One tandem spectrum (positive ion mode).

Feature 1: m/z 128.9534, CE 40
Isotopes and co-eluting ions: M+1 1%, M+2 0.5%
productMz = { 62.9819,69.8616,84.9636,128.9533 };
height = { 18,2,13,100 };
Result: Reads as inorganic or metal-containing ion. A better scan would help confirm this. RT 832 s.

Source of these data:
Species: Mus musculus
MS platform: Thermo Q Exactive Orbitrap
Study design: Mouse embryonic stem cell derived eye organoids were analysed by LC-MS/MS without isotopic labeling to document the natural abundance of isotopic carbons in metabolites. Three biologically independent samples were collected with no treatment.
This injection: treatment: none (no isotopic labeling); extract: 80% methanol; strain: Rx-GFP knock-in EB5 embryonic stem cell line; genotype: wild type; material: embryonic stem cell derived eye organoids
Dataset: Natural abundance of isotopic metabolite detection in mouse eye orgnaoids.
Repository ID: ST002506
